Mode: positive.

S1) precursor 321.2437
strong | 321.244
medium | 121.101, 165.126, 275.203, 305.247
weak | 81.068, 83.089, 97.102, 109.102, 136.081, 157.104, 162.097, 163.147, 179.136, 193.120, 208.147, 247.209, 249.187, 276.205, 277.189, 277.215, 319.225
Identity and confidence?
Ion formula probably C20H33O3+. Retention time: 8.9 min.

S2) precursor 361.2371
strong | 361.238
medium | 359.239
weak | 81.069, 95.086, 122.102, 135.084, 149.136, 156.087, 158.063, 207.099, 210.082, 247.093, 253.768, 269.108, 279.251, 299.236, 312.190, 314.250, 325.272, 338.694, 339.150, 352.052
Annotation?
Ion formula probably C22H33O4+. This scan alone may not settle the call. Retention time: 9.0 min.

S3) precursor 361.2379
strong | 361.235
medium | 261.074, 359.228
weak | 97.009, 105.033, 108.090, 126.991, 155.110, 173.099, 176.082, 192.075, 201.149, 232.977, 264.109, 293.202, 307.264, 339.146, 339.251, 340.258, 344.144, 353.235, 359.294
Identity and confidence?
Ion formula probably C20H34NaO4+. This scan alone may not settle the call. Retention time: 8.8 min.

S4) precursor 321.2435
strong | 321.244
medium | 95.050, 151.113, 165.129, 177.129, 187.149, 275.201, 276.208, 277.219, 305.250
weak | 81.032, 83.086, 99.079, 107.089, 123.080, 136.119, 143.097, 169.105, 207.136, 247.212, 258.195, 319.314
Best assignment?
Ion formula probably C20H33O3+. Retention time: 8.9 min.
Peaks: 321.244 C20H33O3+ precursor; 277.219 C18H29O2+ (loss of C2H4O); 275.201 C18H27O2+ (loss of C2H6O); 187.149 C14H19+; 177.129 C12H17O+; 165.129 C11H17O+; 151.113 C10H15O+; 123.080 C8H11O+; 99.079 C6H11O+; 95.050 C6H7O+; 83.086 C6H11+

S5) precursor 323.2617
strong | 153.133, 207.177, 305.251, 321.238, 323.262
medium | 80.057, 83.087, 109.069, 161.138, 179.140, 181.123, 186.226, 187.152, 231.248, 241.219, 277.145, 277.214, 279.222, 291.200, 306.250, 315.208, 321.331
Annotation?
Ion formula probably C20H35O3+. This scan alone may not settle the call. Some main peaks are unassigned, so the spectrum may be mixed. Retention time: 8.8 min.

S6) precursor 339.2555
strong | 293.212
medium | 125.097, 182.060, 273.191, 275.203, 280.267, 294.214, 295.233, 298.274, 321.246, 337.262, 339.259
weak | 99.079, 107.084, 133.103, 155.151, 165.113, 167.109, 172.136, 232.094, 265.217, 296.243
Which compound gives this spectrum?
Ion formula probably C20H35O4+. Retention time: 8.9 min.
Peaks: 339.259 C20H35O4+ precursor; 321.246 C20H33O3+ (loss of H2O); 293.212 C18H29O3+ (loss of C2H6O); 275.203 C18H27O2+ (loss of C2H8O2); 265.217 C17H29O2+ (loss of C3H6O2); 167.109 C10H15O2+; 165.113 C7H17O4+; 133.103 C10H13+; 125.097 C8H13O+

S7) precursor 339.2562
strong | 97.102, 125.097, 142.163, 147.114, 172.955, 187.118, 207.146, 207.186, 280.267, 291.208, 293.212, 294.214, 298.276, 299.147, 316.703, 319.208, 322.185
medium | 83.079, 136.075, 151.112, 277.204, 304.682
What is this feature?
Ion formula probably C20H35O4+. This scan alone may not settle the call. Some main peaks are unassigned, so the spectrum may be mixed. Retention time: 8.9 min.

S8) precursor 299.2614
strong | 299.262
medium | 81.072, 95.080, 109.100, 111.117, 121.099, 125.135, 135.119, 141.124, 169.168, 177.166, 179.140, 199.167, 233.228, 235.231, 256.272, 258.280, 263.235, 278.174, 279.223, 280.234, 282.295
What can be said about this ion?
Ion formula probably C18H35O3+. This scan alone may not settle the call. Retention time: 8.8 min.

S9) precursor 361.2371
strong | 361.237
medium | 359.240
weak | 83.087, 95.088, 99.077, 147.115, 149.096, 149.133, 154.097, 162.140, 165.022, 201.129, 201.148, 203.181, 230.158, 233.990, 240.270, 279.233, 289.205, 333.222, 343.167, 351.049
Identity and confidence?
Ion formula probably C22H33O4+. This scan alone may not settle the call. Retention time: 9.0 min.

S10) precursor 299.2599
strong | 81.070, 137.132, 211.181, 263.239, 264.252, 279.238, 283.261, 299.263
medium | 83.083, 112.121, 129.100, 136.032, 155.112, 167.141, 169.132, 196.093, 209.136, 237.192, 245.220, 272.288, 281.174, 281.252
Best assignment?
Ion formula probably C18H35O3+. Some main peaks are unassigned, so the spectrum may be mixed. Retention time: 8.9 min.

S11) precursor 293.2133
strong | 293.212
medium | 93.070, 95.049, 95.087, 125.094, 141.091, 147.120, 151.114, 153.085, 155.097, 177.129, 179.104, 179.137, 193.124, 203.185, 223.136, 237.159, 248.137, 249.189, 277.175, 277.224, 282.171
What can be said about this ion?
Ion formula probably C18H29O3+. Possibly formed in the source. Retention time: 9.0 min.

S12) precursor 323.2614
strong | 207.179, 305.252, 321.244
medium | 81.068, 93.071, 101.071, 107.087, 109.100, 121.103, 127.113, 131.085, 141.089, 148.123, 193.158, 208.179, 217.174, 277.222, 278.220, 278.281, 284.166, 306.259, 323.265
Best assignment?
Ion formula probably C20H35O3+. This scan alone may not settle the call. Retention time: 8.8 min.

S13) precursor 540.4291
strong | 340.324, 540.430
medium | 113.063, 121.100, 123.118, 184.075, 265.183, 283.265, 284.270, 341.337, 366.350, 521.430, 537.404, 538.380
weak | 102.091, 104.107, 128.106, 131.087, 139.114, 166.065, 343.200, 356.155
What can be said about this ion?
Ion formula probably C31H58NO6+. This scan alone may not settle the call. Retention time: 8.9 min.
Peaks: 540.430 C31H58NO6+ precursor; 340.324 C21H42NO2+; 283.265 C18H35O2+; 265.183 C16H25O3+; 166.065 C12H8N+; 139.114 C9H15O+; 131.087 C10H11+; 128.106 C7H14NO+; 123.118 C9H15+; 121.100 C9H13+; 104.107 C5H14NO+; 102.091 C5H12NO+

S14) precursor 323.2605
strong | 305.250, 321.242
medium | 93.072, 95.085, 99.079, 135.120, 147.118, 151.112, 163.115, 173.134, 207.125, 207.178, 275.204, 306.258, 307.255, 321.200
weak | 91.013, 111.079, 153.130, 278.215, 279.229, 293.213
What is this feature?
C20H35O3+; most likely C20H34O3 as [M+H]+. No structure assigned. Retention time: 8.9 min.
Peaks: 305.250 C20H33O2+ (loss of H2O); 293.213 C18H29O3+ (loss of C2H6); 275.204 C18H27O2+ (loss of C2H8O); 207.178 C14H23O+; 173.134 C13H17+; 153.130 C10H17O+; 151.112 C10H15O+; 147.118 C11H15+; 111.079 C7H11O+; 99.079 C6H11O+; 95.085 C7H11+; 93.072 C7H9+

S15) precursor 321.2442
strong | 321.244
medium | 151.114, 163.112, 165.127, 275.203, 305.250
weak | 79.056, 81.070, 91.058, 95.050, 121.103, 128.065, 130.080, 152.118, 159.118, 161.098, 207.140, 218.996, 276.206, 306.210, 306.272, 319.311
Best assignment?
Ion formula probably C20H33O3+. Retention time: 8.9 min.
Peaks: 321.244 C20H33O3+ precursor; 275.203 C18H27O2+ (loss of C2H6O); 207.140 C13H19O2+; 165.127 C11H17O+; 163.112 C11H15O+; 161.098 C11H13O+; 159.118 C12H15+; 151.114 C10H15O+; 121.103 C9H13+; 95.050 C6H7O+; 81.070 C6H9+; 79.056 C6H7+

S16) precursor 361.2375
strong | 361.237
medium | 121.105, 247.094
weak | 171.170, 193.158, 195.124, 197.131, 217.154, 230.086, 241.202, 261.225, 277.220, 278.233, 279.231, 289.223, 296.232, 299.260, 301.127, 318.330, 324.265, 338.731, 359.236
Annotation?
Ion formula probably C20H34NaO4+. This scan alone may not settle the call. Retention time: 8.7 min.

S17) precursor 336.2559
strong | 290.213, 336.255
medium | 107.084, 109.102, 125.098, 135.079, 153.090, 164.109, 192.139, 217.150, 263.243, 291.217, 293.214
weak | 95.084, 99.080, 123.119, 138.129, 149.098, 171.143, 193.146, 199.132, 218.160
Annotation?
Ion formula probably C20H34NO3+. Retention time: 9.0 min.
Peaks: 336.255 C20H34NO3+ precursor; 293.214 C18H29O3+ (loss of C2H5N); 290.213 C18H28NO2+ (loss of C2H6O); 199.132 C11H19O3+; 192.139 C12H18NO+; 164.109 C10H14NO+; 153.090 C9H13O2+; 149.098 C10H13O+; 138.129 C9H16N+; 125.098 C8H13O+; 123.119 C9H15+; 109.102 C8H13+; 99.080 C6H11O+

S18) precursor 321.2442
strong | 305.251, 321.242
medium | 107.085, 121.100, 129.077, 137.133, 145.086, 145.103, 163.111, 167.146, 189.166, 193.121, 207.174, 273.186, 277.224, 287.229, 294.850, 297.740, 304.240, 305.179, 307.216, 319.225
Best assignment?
Ion formula probably C20H33O3+. Retention time: 8.9 min.

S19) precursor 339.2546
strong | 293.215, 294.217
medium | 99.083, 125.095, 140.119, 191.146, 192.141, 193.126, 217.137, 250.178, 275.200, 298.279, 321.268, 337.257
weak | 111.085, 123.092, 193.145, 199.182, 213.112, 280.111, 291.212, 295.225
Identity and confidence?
Ion formula probably C20H35O4+. This scan alone may not settle the call. Retention time: 8.9 min.
Peaks: 293.215 C18H29O3+ (loss of C2H6O); 275.200 C18H27O2+ (loss of C2H8O2); 213.112 C11H17O4+; 191.146 C13H19O+; 99.083 C6H11O+

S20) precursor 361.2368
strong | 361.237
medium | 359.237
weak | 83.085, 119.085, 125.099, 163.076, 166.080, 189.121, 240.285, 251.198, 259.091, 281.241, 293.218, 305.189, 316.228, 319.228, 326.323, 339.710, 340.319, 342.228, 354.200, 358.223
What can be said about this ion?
Ion formula probably C22H33O4+. This scan alone may not settle the call. Retention time: 9.0 min.

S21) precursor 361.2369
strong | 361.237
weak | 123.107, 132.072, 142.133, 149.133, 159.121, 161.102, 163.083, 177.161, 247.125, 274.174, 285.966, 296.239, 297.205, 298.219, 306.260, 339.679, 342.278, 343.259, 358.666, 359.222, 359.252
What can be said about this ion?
Ion formula probably C20H34NaO4+. This scan alone may not settle the call. Retention time: 8.8 min.

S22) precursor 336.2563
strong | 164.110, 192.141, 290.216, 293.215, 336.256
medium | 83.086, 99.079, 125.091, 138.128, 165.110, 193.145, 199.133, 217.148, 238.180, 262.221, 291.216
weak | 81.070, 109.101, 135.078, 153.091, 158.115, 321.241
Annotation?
C20H34NO3+; most likely C20H33NO3 as [M+H]+. No structure assigned. This scan alone may not settle the call. Retention time: 9.0 min.
Peaks: 336.256 C20H34NO3+ precursor; 293.215 C18H29O3+ (loss of C2H5N); 290.216 C18H28NO2+ (loss of C2H6O); 262.221 C17H28NO+ (loss of C3H6O2); 238.180 C14H24NO2+ (loss of C6H10O); 199.133 C11H19O3+; 192.141 C12H18NO+; 164.110 C10H14NO+; 153.091 C9H13O2+; 138.128 C9H16N+; 109.101 C8H13+; 99.079 C6H11O+; 83.086 C6H11+; 81.070 C6H9+

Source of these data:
Organism: Mus musculus
Mass spectrometer: maXis
Preparation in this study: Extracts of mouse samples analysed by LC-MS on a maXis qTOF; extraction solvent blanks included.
Sample: genotype: Cd8a knockout; model: MUP-uPA
Data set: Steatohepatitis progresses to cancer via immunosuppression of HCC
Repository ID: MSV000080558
